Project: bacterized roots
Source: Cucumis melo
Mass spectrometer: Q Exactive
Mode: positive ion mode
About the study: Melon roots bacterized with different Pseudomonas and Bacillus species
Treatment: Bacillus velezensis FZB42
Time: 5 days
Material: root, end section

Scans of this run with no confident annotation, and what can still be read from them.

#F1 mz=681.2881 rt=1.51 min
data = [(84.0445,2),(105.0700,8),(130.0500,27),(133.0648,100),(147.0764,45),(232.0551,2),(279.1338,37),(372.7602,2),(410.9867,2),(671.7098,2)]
Fragments with one fitting formula: 147.0764 C5H11N2O3+, 130.0500 C5H8NO3+, 105.0700 C8H9+. Tentative formulas, best first: C33H41N6O10+ (89% of fragment height).

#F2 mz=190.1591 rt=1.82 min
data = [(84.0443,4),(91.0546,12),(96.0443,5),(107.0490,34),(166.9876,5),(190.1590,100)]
Fragments with one fitting formula: 91.0546 C7H7+.

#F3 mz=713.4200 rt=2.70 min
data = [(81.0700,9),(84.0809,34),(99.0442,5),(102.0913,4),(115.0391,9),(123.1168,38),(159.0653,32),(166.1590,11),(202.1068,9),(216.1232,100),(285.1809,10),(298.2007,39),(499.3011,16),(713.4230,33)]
Best ion formula, uncertain: C36H61N2O12+.
Annotated peaks: m/z 713.4230 C36H61N2O12+ precursor | m/z 499.3011 C25H43N2O8+ | m/z 298.2007 C16H28NO4+ | m/z 285.1809 C14H25N2O4+ | m/z 216.1232 C10H18NO4+ | m/z 202.1068 C9H16NO4+ | m/z 166.1590 C11H20N+ | m/z 159.0653 C7H11O4+ | m/z 123.1168 C9H15+ | m/z 115.0391 C5H7O3+ | m/z 102.0913 C5H12NO+ | m/z 99.0442 C5H7O2+ | m/z 84.0809 C5H10N+ | m/z 81.0700 C6H9+

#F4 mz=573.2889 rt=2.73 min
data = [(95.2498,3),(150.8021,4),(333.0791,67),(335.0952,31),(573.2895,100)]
C26H46NaO12+; most likely C26H46O12 as [M+Na]+. No structure assigned.
Annotated peaks: m/z 573.2895 C26H46NaO12+ precursor | m/z 335.0952 C11H20NaO10+ | m/z 333.0791 C11H18NaO10+

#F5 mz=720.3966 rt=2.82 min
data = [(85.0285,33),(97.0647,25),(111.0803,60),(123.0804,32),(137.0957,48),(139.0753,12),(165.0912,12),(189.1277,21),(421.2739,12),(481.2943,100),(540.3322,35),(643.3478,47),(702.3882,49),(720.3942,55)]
Best ion formula, uncertain: C38H58NO12+.
Annotated peaks: m/z 720.3942 C38H58NO12+ precursor | m/z 643.3478 C36H51O10+ | m/z 540.3322 C32H46NO6+ | m/z 481.2943 C30H41O5+ | m/z 421.2739 C28H37O3+ | m/z 189.1277 C13H17O+ | m/z 165.0912 C10H13O2+ | m/z 139.0753 C8H11O2+ | m/z 137.0957 C9H13O+ | m/z 123.0804 C8H11O+ | m/z 111.0803 C7H11O+ | m/z 97.0647 C6H9O+ | m/z 85.0285 C4H5O2+

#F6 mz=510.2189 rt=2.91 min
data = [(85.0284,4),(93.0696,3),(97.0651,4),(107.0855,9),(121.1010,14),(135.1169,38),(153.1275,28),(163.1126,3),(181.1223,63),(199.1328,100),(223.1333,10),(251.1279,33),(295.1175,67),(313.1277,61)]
Best ion formula, uncertain: C21H36NO13+.
Annotated peaks: m/z 313.1277 C15H21O7+ | m/z 251.1279 C14H19O4+ | m/z 223.1333 C13H19O3+ | m/z 199.1328 C11H19O3+ | m/z 181.1223 C11H17O2+ | m/z 153.1275 C10H17O+ | m/z 135.1169 C10H15+ | m/z 121.1010 C9H13+ | m/z 107.0855 C8H11+

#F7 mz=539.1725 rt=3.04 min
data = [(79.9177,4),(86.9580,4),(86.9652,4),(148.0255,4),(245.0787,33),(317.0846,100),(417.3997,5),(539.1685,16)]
Best ion formula, uncertain: C23H32NaO13+. This scan alone may not settle the call.
Annotated peaks: m/z 539.1685 C23H32NaO13+ precursor | m/z 317.0846 C11H18NaO9+ | m/z 245.0787 C12H14NaO4+

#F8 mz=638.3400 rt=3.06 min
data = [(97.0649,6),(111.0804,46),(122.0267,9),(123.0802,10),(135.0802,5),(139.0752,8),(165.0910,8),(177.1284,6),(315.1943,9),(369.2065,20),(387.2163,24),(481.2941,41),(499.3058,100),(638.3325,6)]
Fragments with one fitting formula: 135.0802 C9H11O+, 123.0802 C8H11O+, 111.0804 C7H11O+, 97.0649 C6H9O+.

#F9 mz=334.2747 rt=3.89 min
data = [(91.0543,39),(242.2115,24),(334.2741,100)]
C21H36NO2+; most likely C21H36NO2 as [M]+. No structure assigned.
Annotated peaks: m/z 334.2741 C21H36NO2+ precursor | m/z 242.2115 C14H28NO2+ | m/z 91.0543 C7H7+
Candidates for C21H36NO2 [M]+, with the chance of each: C[N+](C)(CCCCCCCCCCCC(=O)O)Cc1ccccc1 (in silico) (23%) | something else (77%)

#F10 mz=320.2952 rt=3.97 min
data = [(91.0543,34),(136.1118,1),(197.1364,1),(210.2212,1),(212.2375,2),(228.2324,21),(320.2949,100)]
C21H38NO+; most likely C21H38NO as [M]+. No structure assigned.
Annotated peaks: m/z 320.2949 C21H38NO+ precursor | m/z 228.2324 C14H30NO+ | m/z 212.2375 C14H30N+ | m/z 91.0543 C7H7+
Candidates for C21H38NO [M]+, with the chance of each: benzyl-(12-hydroxydodecyl)-dimethylazanium, C[N+](C)(CCCCCCCCCCCCO)Cc1ccccc1 (30%) | benzyl-(2-hydroxydodecyl)-dimethylazanium, CCCCCCCCCCC(O)C[N+](C)(C)Cc1ccccc1 (12%) | benzyl-(11-hydroxydodecyl)-dimethylazanium, CC(O)CCCCCCCCCC[N+](C)(C)Cc1ccccc1 (10%) | something else (48%)

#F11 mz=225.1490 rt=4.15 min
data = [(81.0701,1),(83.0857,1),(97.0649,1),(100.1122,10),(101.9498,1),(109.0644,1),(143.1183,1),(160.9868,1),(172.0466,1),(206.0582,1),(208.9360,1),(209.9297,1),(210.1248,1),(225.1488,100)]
Fragments with one fitting formula: 109.0644 C7H9O+, 100.1122 C6H14N+, 97.0649 C6H9O+, 83.0857 C6H11+, 81.0701 C6H9+.

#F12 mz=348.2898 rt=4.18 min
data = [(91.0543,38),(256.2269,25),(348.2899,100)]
C22H38NO2+; most likely C22H38NO2 as [M]+. No structure assigned.
Annotated peaks: m/z 348.2899 C22H38NO2+ precursor | m/z 256.2269 C15H30NO2+ | m/z 91.0543 C7H7+
Candidates for C22H38NO2 [M]+, with the chance of each: C[N+](C)(CCCCCCCCCCCCC(=O)O)Cc1ccccc1 (in silico) (16%) | Benzyl-(1-methoxycarbonyl-undecyl)-dimethyl-ammonium, CCCCCCCCCCC(C(=O)OC)[N+](C)(C)Cc1ccccc1 (7%) | something else (77%)

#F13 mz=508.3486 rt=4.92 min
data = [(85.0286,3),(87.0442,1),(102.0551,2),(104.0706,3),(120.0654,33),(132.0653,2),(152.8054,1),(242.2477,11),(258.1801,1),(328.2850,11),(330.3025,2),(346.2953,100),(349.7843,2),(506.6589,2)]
Precursor loses C6H10O5 to 346.2953, C6H12O6 to 328.2850. Tentative formulas, best first: C25H50NO9+ (80% of fragment height). Top candidate: [M+NH4]+ of C25H46O9. If C25H50NO9+: assigned ions: 346.2953 C19H40NO4+, 328.2850 C19H38NO3+, 242.2477 C15H32NO+.

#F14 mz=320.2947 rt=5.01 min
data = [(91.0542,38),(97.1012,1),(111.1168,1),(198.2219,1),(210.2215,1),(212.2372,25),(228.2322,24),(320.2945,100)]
C21H38NO+; most likely C21H38NO as [M]+. No structure assigned.
Annotated peaks: m/z 320.2945 C21H38NO+ precursor | m/z 228.2322 C14H30NO+ | m/z 212.2372 C14H30N+ | m/z 91.0542 C7H7+
Candidates for C21H38NO [M]+, with the chance of each: benzyl-(12-hydroxydodecyl)-dimethylazanium, C[N+](C)(CCCCCCCCCCCCO)Cc1ccccc1 (30%) | benzyl-(2-hydroxydodecyl)-dimethylazanium, CCCCCCCCCCC(O)C[N+](C)(C)Cc1ccccc1 (12%) | benzyl-(11-hydroxydodecyl)-dimethylazanium, CC(O)CCCCCCCCCC[N+](C)(C)Cc1ccccc1 (10%) | something else (48%)

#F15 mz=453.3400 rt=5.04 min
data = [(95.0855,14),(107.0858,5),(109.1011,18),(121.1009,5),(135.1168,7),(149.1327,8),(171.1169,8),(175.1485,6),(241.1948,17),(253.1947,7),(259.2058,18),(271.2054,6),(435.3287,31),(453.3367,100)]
Precursor loses H2O to 435.3287. Tentative formulas, best first: C27H49O3S+ (77% of fragment height). If C27H49O3S+: main product ions: 435.3287 C27H47O2S+, 259.2058 C18H27O+, 241.1948 C18H25+, 175.1485 C13H19+, 171.1169 C13H15+, 149.1327 C11H17+, 135.1168 C10H15+, 121.1009 C9H13+, 109.1011 C8H13+, 107.0858 C8H11+, 95.0855 C7H11+.

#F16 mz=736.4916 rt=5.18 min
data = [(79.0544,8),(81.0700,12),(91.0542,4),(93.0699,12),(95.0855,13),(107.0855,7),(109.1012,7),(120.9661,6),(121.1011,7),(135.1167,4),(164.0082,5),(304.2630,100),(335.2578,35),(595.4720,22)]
Tentatively LNAPE 36:6|LNAPE 18:3/N-18:3, CCC=CCC=CCC=CCCCCCCCC(=O)NCCOP(=O)(O)OCC(O)COC(=O)CCCCCCCC=CCC=CCC=CCC or a related isomer (C41H70NO8P, [M+H]+). Class: Glycerophospholipids.
Annotated peaks: m/z 595.4720 C39H63O4+ | m/z 335.2578 C21H35O3+ | m/z 304.2630 C20H34NO+ | m/z 121.1011 C9H13+ | m/z 109.1012 C8H13+ | m/z 107.0855 C8H11+ | m/z 95.0855 C7H11+ | m/z 93.0699 C7H9+ | m/z 91.0542 C7H7+ | m/z 81.0700 C6H9+ | m/z 79.0544 C6H7+
Candidates for C41H70NO8P [M+H]+, with the chance of each: LNAPE 36:6|LNAPE 18:3/N-18:3, CCC=CCC=CCC=CCCCCCCCC(=O)NCCOP(=O)(O)OCC(O)COC(=O)CCCCCCCC=CCC=CCC=CCC (51%) | something else (49%)

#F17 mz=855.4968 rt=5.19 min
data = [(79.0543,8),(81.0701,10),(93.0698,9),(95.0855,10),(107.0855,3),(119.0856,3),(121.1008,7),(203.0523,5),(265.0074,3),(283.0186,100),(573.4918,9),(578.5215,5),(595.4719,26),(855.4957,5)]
Likely the lipid PI 34:3 (C43H77O13P, [M+Na]+). This ion alone may not settle the call.
Annotated peaks: m/z 855.4957 C43H77NaO13P+ precursor | m/z 595.4719 C39H63O4+ | m/z 283.0186 C6H13NaO9P+ | m/z 203.0523 C6H12NaO6+ | m/z 121.1008 C9H13+ | m/z 95.0855 C7H11+ | m/z 93.0698 C7H9+ | m/z 81.0701 C6H9+ | m/z 79.0543 C6H7+

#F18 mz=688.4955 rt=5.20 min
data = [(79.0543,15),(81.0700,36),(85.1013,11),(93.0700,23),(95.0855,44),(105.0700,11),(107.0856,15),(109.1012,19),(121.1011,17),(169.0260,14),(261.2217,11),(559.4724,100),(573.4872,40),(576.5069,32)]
Fragments with one fitting formula: 121.1011 C9H13+, 109.1012 C8H13+, 107.0856 C8H11+, 105.0700 C8H9+, 95.0855 C7H11+, 93.0700 C7H9+, 85.1013 C6H13+, 81.0700 C6H9+, 79.0543 C6H7+.

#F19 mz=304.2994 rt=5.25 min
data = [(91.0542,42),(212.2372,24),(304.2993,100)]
[M]+ of C21H38N: Benzododecinium, CCCCCCCCCCCC[N+](C)(C)Cc1ccccc1, or an isomer much like it.
Annotated peaks: m/z 304.2993 C21H38N+ precursor | m/z 212.2372 C14H30N+ | m/z 91.0542 C7H7+
Candidates for C21H38N [M]+, with the chance of each: Benzododecinium, CCCCCCCCCCCC[N+](C)(C)Cc1ccccc1 (97%) | something else (3%)

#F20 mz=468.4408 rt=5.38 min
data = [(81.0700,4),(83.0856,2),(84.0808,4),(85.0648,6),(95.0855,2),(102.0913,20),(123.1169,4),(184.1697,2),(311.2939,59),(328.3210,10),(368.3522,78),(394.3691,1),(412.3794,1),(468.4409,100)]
Likely CCCCCCCCCCCCCCCCCC(=O)OCCN1C(C)(C)CC(O)CC1(C)C or a close isomer (C29H57NO3, [M+H]+). Class: Fatty Acyls.
Annotated peaks: m/z 468.4409 C29H58NO3+ precursor | m/z 368.3522 C23H46NO2+ | m/z 328.3210 C20H42NO2+ | m/z 311.2939 C20H39O2+ | m/z 123.1169 C9H15+ | m/z 102.0913 C5H12NO+ | m/z 85.0648 C5H9O+ | m/z 84.0808 C5H10N+ | m/z 81.0700 C6H9+
Candidates for C29H57NO3 [M+H]+, with the chance of each: CCCCCCCCCCCCCCCCCC(=O)OCCN1C(C)(C)CC(O)CC1(C)C (71%) | something else (29%)

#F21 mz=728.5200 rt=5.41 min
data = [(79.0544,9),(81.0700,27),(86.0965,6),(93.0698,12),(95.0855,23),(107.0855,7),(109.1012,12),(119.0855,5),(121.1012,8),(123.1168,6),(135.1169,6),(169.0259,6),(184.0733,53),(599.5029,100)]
Best ion formula, uncertain: C40H75NO8P+.
Annotated peaks: m/z 599.5029 C39H67O4+ | m/z 184.0733 C5H15NO4P+ | m/z 169.0259 C4H10O5P+ | m/z 135.1169 C10H15+ | m/z 123.1168 C9H15+ | m/z 121.1012 C9H13+ | m/z 119.0855 C9H11+ | m/z 109.1012 C8H13+ | m/z 107.0855 C8H11+ | m/z 95.0855 C7H11+ | m/z 93.0698 C7H9+ | m/z 86.0965 C5H12N+ | m/z 81.0700 C6H9+ | m/z 79.0544 C6H7+

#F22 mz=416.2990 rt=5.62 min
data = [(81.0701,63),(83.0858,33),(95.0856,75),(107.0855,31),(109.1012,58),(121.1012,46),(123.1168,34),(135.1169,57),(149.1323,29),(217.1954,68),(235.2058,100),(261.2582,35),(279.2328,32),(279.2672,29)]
Fragments with one fitting formula: 149.1323 C11H17+, 135.1169 C10H15+, 123.1168 C9H15+, 121.1012 C9H13+, 109.1012 C8H13+, 107.0855 C8H11+, 95.0856 C7H11+, 83.0858 C6H11+, 81.0701 C6H9+.

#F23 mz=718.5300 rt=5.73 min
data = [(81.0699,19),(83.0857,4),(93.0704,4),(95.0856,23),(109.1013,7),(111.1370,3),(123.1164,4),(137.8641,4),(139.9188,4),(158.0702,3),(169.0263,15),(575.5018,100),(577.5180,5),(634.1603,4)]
C39H75NO8P+; most likely C39H71O8P as [M+NH4]+. No structure assigned. The selected precursor is its M+2 isotope peak.

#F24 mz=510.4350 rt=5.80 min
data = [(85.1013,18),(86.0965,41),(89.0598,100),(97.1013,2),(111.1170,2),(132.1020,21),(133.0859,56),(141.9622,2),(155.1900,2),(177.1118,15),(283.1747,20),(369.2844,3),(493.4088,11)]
Best ion formula, uncertain: C27H60NO7+.
Annotated peaks: m/z 493.4088 C27H57O7+ | m/z 283.1747 C12H27O7+ | m/z 85.1013 C6H13+

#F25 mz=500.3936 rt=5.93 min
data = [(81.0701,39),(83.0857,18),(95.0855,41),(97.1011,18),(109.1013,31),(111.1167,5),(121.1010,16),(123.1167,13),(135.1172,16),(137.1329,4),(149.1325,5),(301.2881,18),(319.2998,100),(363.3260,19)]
C28H54NO6+; most likely C28H50O6 as [M+NH4]+. No structure assigned.
Annotated peaks: m/z 363.3260 C24H43O2+ | m/z 319.2998 C22H39O+ | m/z 149.1325 C11H17+ | m/z 137.1329 C10H17+ | m/z 135.1172 C10H15+ | m/z 123.1167 C9H15+ | m/z 121.1010 C9H13+ | m/z 111.1167 C8H15+ | m/z 109.1013 C8H13+ | m/z 97.1011 C7H13+ | m/z 95.0855 C7H11+ | m/z 83.0857 C6H11+ | m/z 81.0701 C6H9+

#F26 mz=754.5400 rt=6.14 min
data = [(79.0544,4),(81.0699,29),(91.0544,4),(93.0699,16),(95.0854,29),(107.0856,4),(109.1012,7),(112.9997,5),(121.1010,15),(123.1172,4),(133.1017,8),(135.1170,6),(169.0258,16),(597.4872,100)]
Likely the lipid PA 39:5 (C42H73O8P, [M+NH4]+).
Annotated peaks: m/z 169.0258 C4H10O5P+ | m/z 135.1170 C10H15+ | m/z 133.1017 C10H13+ | m/z 123.1172 C9H15+ | m/z 121.1010 C9H13+ | m/z 112.9997 CH6O4P+ | m/z 109.1012 C8H13+ | m/z 107.0856 C8H11+ | m/z 95.0854 C7H11+ | m/z 93.0699 C7H9+ | m/z 91.0544 C7H7+ | m/z 81.0699 C6H9+ | m/z 79.0544 C6H7+

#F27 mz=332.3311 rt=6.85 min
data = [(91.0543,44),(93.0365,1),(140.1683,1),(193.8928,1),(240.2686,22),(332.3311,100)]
Tentatively Benzyl-dimethyl-tetradecylammonium, CCCCCCCCCCCCCC[N+](C)(C)Cc1ccccc1 or a related isomer (C23H42N, [M]+).
Annotated peaks: m/z 332.3311 C23H42N+ precursor | m/z 240.2686 C16H34N+ | m/z 91.0543 C7H7+
Candidates, with the chance of each: Benzyl-dimethyl-tetradecylammonium, CCCCCCCCCCCCCC[N+](C)(C)Cc1ccccc1 as [M]+ (63%) | Piptamine(antibiotic), CCCCCCCCCCCCCCCN(C)Cc1ccccc1 as [M+H]+ (4%) | N-benzylhexadecan-1-amine, CCCCCCCCCCCCCCCCNCc1ccccc1 as [M+H]+ (4%) | something else (29%)

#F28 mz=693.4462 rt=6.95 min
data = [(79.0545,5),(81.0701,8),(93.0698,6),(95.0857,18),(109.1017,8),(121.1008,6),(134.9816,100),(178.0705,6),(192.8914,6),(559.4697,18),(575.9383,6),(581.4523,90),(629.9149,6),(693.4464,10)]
Tentatively CCC=CCC=CCC=CCCCCCCCCCC(=O)OC(COC(=O)CCCCCCCCCCCC)COP(=O)(O)OC or a related isomer (C37H67O8P, [M+Na]+).
Annotated peaks: m/z 693.4464 C37H67NaO8P+ precursor | m/z 559.4697 C34H64NaO4+ | m/z 134.9816 CH5NaO4P+ | m/z 121.1008 C9H13+ | m/z 109.1017 C8H13+ | m/z 95.0857 C7H11+ | m/z 93.0698 C7H9+ | m/z 81.0701 C6H9+ | m/z 79.0545 C6H7+
Candidates for C37H67O8P [M+Na]+, with the chance of each: CCC=CCC=CCC=CCCCCCCCC(=O)OC(COC(=O)CCCCCCCCCCCCCC)COP(=O)(O)OC (30%) | CCC=CCC=CCC=CCCCCCCCCCC(=O)OC(COC(=O)CCCCCCCCCCCC)COP(=O)(O)OC (8%) | CCCC=CCC=CCCCCCCCC(=O)OC(COC(=O)CCCCCCCC=CCCCCCCC)COP(=O)(O)OC (6%) | something else (56%)

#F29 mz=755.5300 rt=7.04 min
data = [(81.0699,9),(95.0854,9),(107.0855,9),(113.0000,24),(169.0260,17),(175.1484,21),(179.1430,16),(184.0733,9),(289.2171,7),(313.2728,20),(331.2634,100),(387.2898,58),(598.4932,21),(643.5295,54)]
Fragments with one fitting formula: 107.0855 C8H11+, 95.0854 C7H11+, 81.0699 C6H9+.
